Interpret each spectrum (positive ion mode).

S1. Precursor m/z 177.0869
102.055 100 C4H8NO2+ loss of C2H5NO2
56.050 37 C3H6N+ loss of C3H7NO4
89.060 30 C4H9O2+ loss of C2H4N2O2
119.049 21
58.065 11 C3H8N+ loss of C3H5NO4
177.089 9 C6H13N2O4+ precursor
131.974 5
93.911 5
120.026 5
[M+H]+ of C6H12N2O4; best candidate, uncertain: Ethylenediaminediacetic acid, O=C(O)CNCCNCC(=O)O. Estimated probability 0.69. Retention 1.8 min.
Structure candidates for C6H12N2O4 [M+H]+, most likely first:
69% Ethylenediaminediacetic acid, O=C(O)CNCCNCC(=O)O
11% 2-[2-aminoethyl(carboxymethyl)amino]acetic acid, NCCN(CC(=O)O)CC(=O)O
20% none of these

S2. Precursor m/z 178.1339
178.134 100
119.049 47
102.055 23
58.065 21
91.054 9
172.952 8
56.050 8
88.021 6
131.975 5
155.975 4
Ion formula probably C10H16N3+. This spectrum alone may not be enough to confirm it. Retention 1.9 min.

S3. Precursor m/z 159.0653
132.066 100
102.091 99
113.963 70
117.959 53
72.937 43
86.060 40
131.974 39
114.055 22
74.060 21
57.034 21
Likely inorganic or metal-containing ion. A better scan would help confirm this. Estimated probability 0.78. Retention 1.9 min.

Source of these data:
Organism or sample type: Homo sapiens
MS platform: Q Exactive
Study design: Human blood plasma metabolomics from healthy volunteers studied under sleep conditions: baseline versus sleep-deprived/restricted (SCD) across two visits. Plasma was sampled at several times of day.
Run details: sampling clock time: 5:20; time: Visit1; method: C18 positive mode Q Exactive; extract: methanol-water (4:1); material: blood plasma; clinical group: sleep deprivation
Study: ONR Primary - Human-Plasma
MassIVE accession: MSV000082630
